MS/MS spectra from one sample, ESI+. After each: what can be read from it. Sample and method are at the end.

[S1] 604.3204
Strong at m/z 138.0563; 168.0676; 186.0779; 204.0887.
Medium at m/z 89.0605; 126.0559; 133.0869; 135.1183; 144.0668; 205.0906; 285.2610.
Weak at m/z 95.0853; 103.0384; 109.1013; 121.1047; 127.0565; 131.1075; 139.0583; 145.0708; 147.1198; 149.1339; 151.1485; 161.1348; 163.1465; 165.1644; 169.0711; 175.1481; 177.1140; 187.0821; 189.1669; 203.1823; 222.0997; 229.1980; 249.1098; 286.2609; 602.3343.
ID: Low-mass fragments fit 149.1339 C11H17+, 135.1183 C10H15+, 89.0605 C4H9O2+. No confident formula. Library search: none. It comes off at 248 s.

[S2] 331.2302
Strong at m/z 149.0610 [C9H9O2+].
Medium at m/z 97.0661 [C6H9O+]; 105.0341 [C7H5O+]; 109.0658 [C7H9O+]; 150.0656.
Weak at m/z 95.0866; 105.0699; 107.0877; 119.0887; 123.0801; 123.1193; 125.0614; 131.0874; 133.1038; 135.1165; 137.0974; 140.0022; 143.0877; 145.1012; 147.1170 [C11H15+]; 149.0963; 151.1127; 157.1046; 159.1184; 161.1007; 163.1117; 170.1196; 181.1019; 187.1485; 209.1283; 241.1877; 253.1961; 255.1801; 269.2017; 295.2096; 331.2295 [precursor].
ID: [M+H]+ of C21H30O3; a weak lead is hydroxyprogesterone, CC(=O)C1(O)CCC2C3CCC4=CC(=O)CCC4(C)C3CCC21C or something close to it. A better scan would help confirm this. It comes off at 250 s.
Candidates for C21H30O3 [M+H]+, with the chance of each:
- hydroxyprogesterone, CC(=O)C1(O)CCC2C3CCC4=CC(=O)CCC4(C)C3CCC21C (27%)
- 16alpha-hydroxyprogesterone, CC(=O)C1C(O)CC2C3CCC4=CC(=O)CCC4(C)C3CCC21C (20%)
- CC(=O)C1CCC2(O)C3CCC4=CC(=O)CCC4(C)C3CCC12C (5%)
- 15beta-Hydroxyprogesterone, CC(=O)C1CC(O)C2C3CCC4=CC(=O)CCC4(C)C3CCC12C (4%)
- 12b-hydroxy-pregn-4-en-3,20-dione, CC(=O)C1CCC2C3CCC4=CC(=O)CCC4(C)C3CC(O)C12C (4%)
- something else (40%)

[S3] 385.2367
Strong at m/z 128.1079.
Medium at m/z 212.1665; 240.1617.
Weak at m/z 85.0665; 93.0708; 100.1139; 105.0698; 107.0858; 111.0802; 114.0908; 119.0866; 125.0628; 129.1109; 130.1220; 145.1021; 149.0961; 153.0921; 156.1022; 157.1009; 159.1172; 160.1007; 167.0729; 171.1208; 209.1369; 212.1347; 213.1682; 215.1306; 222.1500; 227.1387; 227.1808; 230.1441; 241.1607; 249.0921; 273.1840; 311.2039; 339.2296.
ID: Tentative formulas, best first: C19H33N2O6+ (score 0.46, explains 84%). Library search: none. It comes off at 251 s.

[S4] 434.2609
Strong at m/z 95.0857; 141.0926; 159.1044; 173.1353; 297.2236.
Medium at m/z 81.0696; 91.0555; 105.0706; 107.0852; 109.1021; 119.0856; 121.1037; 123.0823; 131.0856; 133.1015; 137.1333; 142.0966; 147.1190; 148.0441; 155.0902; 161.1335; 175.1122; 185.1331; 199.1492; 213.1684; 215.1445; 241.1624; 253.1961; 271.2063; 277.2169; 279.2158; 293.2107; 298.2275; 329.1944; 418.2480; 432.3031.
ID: Low-mass fragments fit 109.1021 C8H13+. No confident formula. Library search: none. It comes off at 252 s.

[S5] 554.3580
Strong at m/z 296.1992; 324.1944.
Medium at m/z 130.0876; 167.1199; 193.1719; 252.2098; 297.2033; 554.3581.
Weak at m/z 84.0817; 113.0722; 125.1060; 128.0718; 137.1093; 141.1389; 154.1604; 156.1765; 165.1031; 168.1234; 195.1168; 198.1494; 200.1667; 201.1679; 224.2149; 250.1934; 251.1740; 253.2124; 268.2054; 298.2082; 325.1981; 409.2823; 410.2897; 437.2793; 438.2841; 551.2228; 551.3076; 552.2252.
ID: Low-mass fragments fit 156.1765 C10H22N+, 154.1604 C10H20N+, 141.1389 C8H17N2+, 84.0817 C5H10N+. No confident formula. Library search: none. It comes off at 253 s.

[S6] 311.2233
Strong at m/z 105.0342 [C7H5O+]; 149.0606 [C9H9O2+].
Medium at m/z 81.0719 [C6H9+]; 91.0576; 93.0703 [C7H9+]; 95.0861 [C7H11+]; 105.0696 [C8H9+]; 107.0865 [C8H11+]; 109.1013 [C8H13+]; 119.0863 [C9H11+]; 121.0663 [C8H9O+]; 121.1019 [C9H13+]; 123.0812 [C8H11O+]; 125.0608 [C7H9O2+]; 125.0965 [C8H13O+]; 127.1117 [C8H15O+]; 131.0860 [C10H11+]; 133.1029 [C10H13+]; 137.0970 [C9H13O+]; 145.1014 [C11H13+]; 147.0802 [C10H11O+]; 147.1178 [C11H15+]; 149.0973 [C10H13O+]; 151.1144; 159.1174 [C12H15+]; 163.1116 [C11H15O+]; 171.1179 [C13H15+]; 175.1147; 183.0664 [C9H11O4+]; 185.1342; 189.1277; 193.1593 [C13H21O+]; 209.1194 [C12H17O3+].
Weak at m/z 161.0980 [C11H13O+]; 165.1281 [C11H17O+]; 193.1222 [C12H17O2+].
ID: Ion formula probably C18H31O4+. It comes off at 263 s.

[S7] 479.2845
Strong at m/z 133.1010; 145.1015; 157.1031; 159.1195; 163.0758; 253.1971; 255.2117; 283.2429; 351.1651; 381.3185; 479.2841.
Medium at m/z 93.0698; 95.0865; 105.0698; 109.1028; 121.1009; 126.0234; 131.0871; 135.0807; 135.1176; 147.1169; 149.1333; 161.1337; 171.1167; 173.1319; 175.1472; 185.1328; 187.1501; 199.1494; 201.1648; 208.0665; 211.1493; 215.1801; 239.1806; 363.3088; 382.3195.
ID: Low-mass fragments fit 109.1028 C8H13+, 95.0865 C7H11+. Tentative formulas, best first: C27H43O5S+ (score 0.30, explains 96%). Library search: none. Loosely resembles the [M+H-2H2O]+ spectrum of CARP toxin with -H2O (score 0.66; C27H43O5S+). It comes off at 268 s.

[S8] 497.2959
Strong at m/z 133.1021 [C10H13+]; 147.1181 [C11H15+]; 157.1017 [C12H13+]; 159.1188 [C12H15+]; 253.1960 [C19H25+]; 255.2133; 283.2438; 351.1631 [C19H27O4S+]; 381.3177 [C24H45OS+]; 479.2832 [C27H43O5S+ (loss of H2O)].
Medium at m/z 81.0714 [C6H9+]; 95.0864 [C7H11+]; 107.0862 [C8H11+]; 109.1015 [C8H13+]; 121.1022 [C9H13+]; 126.0231; 135.1179 [C10H15+]; 143.0863 [C11H11+]; 145.1032; 161.1337 [C12H17+]; 173.1334 [C13H17+]; 185.1329 [C14H17+]; 187.1517 [C11H23S+]; 199.1476 [C15H19+]; 208.0633; 211.1493 [C16H19+]; 213.1659; 256.2131; 261.1117 [C15H17O4+]; 307.2413; 337.2524 [C24H33O+]; 352.1671; 382.3209; 399.3278 [C27H43O2+ (loss of H2O4S)]; 462.2688; 480.2882.
ID: Ion formula C27H45O6S+; adduct and structure open. A better scan would help confirm this. It comes off at 269 s.

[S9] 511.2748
Strong at m/z 133.1021 [C10H13+]; 145.1023 [C11H13+]; 157.1024 [C12H13+]; 159.1178 [C12H15+]; 211.1493 [C16H19+]; 253.1967; 351.1657 [C19H27O4S+]; 395.2967 [C24H43O2S+].
Medium at m/z 95.0866 [C7H11+]; 107.0862 [C8H11+]; 109.1018 [C8H13+]; 121.1015 [C9H13+]; 126.0221; 131.0860 [C10H11+]; 135.1173 [C10H15+]; 143.0863 [C11H11+]; 147.1173 [C11H15+]; 155.0864 [C12H11+]; 161.1329 [C12H17+]; 171.1179 [C13H15+]; 173.1332 [C13H17+]; 183.1174 [C14H15+]; 185.1331 [C14H17+]; 197.1332 [C15H17+]; 199.1498 [C15H19+]; 212.1535; 213.1646 [C16H21+]; 225.1655; 239.1815; 240.1862; 254.1997; 255.2113 [C19H27+]; 337.2534; 352.1673; 396.3004; 413.3067 [C27H41O3+ (loss of H2O4S)].
ID: Likely formula C27H42O7S ([M+H]+, ion C27H43O7S+). It comes off at 269 s.

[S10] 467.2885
Strong at m/z 264.1725 [C14H22N3O2+]; 292.2401 [C17H30N3O+]; 320.2354 [C18H30N3O2+]; 421.2830 [C22H37N4O4+ (loss of CH2O2)]; 449.2779 [C23H37N4O5+ (loss of H2O)].
Medium at m/z 97.0403 [C4H5N2O+]; 180.1147 [C9H14N3O+]; 186.1137 [C9H16NO3+]; 221.1669 [C13H21N2O+]; 236.1771 [C13H22N3O+]; 238.1932 [C13H24N3O+]; 251.1772 [C14H23N2O2+]; 264.2451 [C16H30N3+]; 265.1773; 293.2428; 308.1997; 321.2382; 324.1937; 336.1940; 405.2875 [C22H37N4O3+ (loss of CH2O3)]; 422.2869; 450.2806.
Weak at m/z 86.0967 [C5H12N+]; 126.0226; 140.1077 [C8H14NO+]; 153.1032 [C8H13N2O+]; 179.1546 [C11H19N2+]; 184.0977 [C9H14NO3+]; 193.1718 [C12H21N2+]; 209.1652 [C12H21N2O+]; 222.1673; 249.1603 [C14H21N2O2+]; 264.2093 [C15H26N3O+]; 266.1831; 348.2309 [C19H30N3O3+]; 353.2469 [C19H33N2O4+].
ID: Ion formula probably C23H39N4O6+. It comes off at 271 s.

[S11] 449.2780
Strong at m/z 110.0722 [C5H8N3+]; 156.0781 [C6H10N3O2+]; 163.0759 [C10H11O2+]; 285.0882; 287.1794; 292.2390 [C17H30N3O+]; 317.1901; 320.2359 [C18H30N3O2+]; 406.3080; 447.2847.
Medium at m/z 95.0868 [C7H11+]; 105.0349 [C7H5O+]; 107.0852 [C8H11+]; 111.0801 [C7H11O+]; 121.0643 [C8H9O+]; 125.0969 [C8H13O+]; 133.1007 [C10H13+]; 145.1015 [C11H13+]; 149.0622; 149.0982 [C10H13O+]; 180.1152; 211.1509 [C16H19+]; 221.1288 [C12H17N2O2+]; 227.1436 [C16H19O+]; 245.1416; 251.1778; 257.0909 [C9H13N4O5+]; 264.1724 [C14H22N3O2+]; 264.2444 [C16H30N3+]; 265.1819 [C16H25O3+]; 289.1853 [C12H25N4O4+]; 360.1960; 408.3178; 421.2793 [C22H37N4O4+ (loss of CO)]; 434.2736; 447.2289.
ID: Ion formula probably C23H37N4O5+. A better scan would help confirm this. It comes off at 272 s.

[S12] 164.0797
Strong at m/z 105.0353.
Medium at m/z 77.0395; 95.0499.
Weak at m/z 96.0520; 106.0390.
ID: Ion formula C10H11O2+; adduct and structure open. The selected precursor is its M+1 isotope peak. It comes off at 273 s.

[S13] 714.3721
Strong at m/z 126.0555 [C6H8NO2+]; 144.0664 [C6H10NO3+]; 186.0773 [C8H12NO4+]; 204.0883 [C8H14NO5+].
Medium at m/z 138.0552 [C7H8NO2+]; 168.0654 [C8H10NO3+]; 187.0805; 205.0922; 393.0574.
Weak at m/z 98.0530; 108.0435; 127.0380 [C6H7O3+]; 127.0605; 163.0723; 169.0715; 257.2306; 297.2210; 315.2327 [C21H31O2+]; 375.0449; 695.2808; 711.4101.
ID: Likely formula C35H55NO14 ([M+H]+, ion C35H56NO14+). It comes off at 273 s.

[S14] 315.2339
Strong at m/z 105.0344 [C7H5O+]; 149.0605 [C9H9O2+].
Medium at m/z 150.0639; 209.0604.
Weak at m/z 85.0293 [C4H5O2+]; 93.0709; 95.0864; 98.9763; 105.0707; 106.0371; 107.0857; 109.1018; 119.0867; 121.1018; 131.0865; 133.1017 [C10H13+]; 135.1179; 137.0982; 143.0861; 145.1018; 147.1186 [C11H15+]; 149.1335; 157.1015; 159.1175 [C12H15+]; 161.1341 [C12H17+]; 171.1194; 173.1339; 187.1505; 190.9866; 204.1123; 209.0041; 210.0616; 213.1649; 255.2125; 297.2234 [C21H29O+ (loss of H2O)]; 315.2343 [precursor].
ID: Ion formula probably C21H31O2+. It comes off at 275 s.

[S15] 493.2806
Strong at m/z 281.2278 [C21H29+]; 299.2388 [C21H31O+].
Medium at m/z 145.1024 [C11H13+]; 147.1174 [C11H15+]; 159.1183 [C12H15+]; 161.1332 [C12H17+]; 173.1332 [C13H17+]; 189.1288 [C13H17O+]; 255.2122 [C19H27+]; 271.2057 [C19H27O+]; 282.2332; 297.2225 [C21H29O+]; 300.2421; 317.2511 [C21H33O2+]; 318.2522.
Weak at m/z 105.0712 [C8H9+]; 111.0810 [C7H11O+]; 121.1013 [C9H13+]; 131.0877 [C10H11+]; 133.1005 [C10H13+]; 135.1175 [C10H15+]; 149.1327 [C11H17+]; 165.0927 [C10H13O2+]; 171.1177 [C13H15+]; 175.1482 [C13H19+]; 191.1448 [C13H19O+]; 199.1494 [C15H19+]; 203.1435 [C14H19O+]; 215.1804 [C16H23+]; 225.1618; 239.1818 [C18H23+]; 253.1957 [C19H25+]; 257.2265 [C19H29+]; 273.2260; 315.2308 [C21H31O2+]; 491.2799.
ID: Ion formula probably C27H41O8+. Class: Steroids and steroid derivatives. It comes off at 276 s.
Candidates, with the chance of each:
- CC(=O)C1CCC2C3CC=C4CC(OC5OC(C(=O)O)C(O)C(O)C5O)CCC4(C)C3CCC12C as [M+H]+ (in silico) (9%)
- 17alpha-hydroxypregnanolone glucuronide, CC(=O)C1(O)CCC2C3CCC4CC(OC5OC(C(=O)O)C(O)C(O)C5O)CCC4(C)C3CCC21C as [M+H-H2O]+ (3%)
- something else (88%)

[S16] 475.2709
Strong at m/z 163.0767 [C10H11O2+]; 281.2280 [C21H29+]; 299.2381 [C21H31O+].
Medium at m/z 95.0853 [C7H11+]; 105.0325 [C7H5O+]; 109.0999 [C8H13+]; 111.0812 [C7H11O+]; 119.0860 [C9H11+]; 121.1016 [C9H13+]; 131.0861 [C10H11+]; 133.1004 [C10H13+]; 135.1157 [C10H15+]; 145.1020 [C11H13+]; 147.1178 [C11H15+]; 151.1128 [C10H15O+]; 159.1172 [C12H15+]; 161.1337 [C12H17+]; 163.1484 [C12H19+]; 171.1188 [C13H15+]; 173.1313 [C13H17+]; 185.1333 [C14H17+]; 187.1488 [C14H19+]; 189.1292 [C13H17O+]; 215.1823 [C16H23+]; 225.1670 [C17H21+]; 239.1288 [C13H19O4+]; 241.1956 [C18H25+]; 253.1969 [C19H25+]; 255.2124 [C19H27+]; 257.2281 [C19H29+]; 261.1109 [C15H17O4+]; 262.1136; 281.1908 [C20H25O+]; 282.2324; 300.2411.
Weak at m/z 143.0871 [C11H11+].
ID: Ion formula probably C27H39O7+. Class: Steroids and steroid derivatives. It comes off at 280 s.

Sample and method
Organism: Homo sapiens
Mass spectrometer: maXis
Preparation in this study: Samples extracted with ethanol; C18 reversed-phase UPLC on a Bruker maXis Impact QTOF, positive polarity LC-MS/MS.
Method: C18 RP-UPLC maXis Impact positive mode
Clinical group: healthy late preterm infant
Material: feces
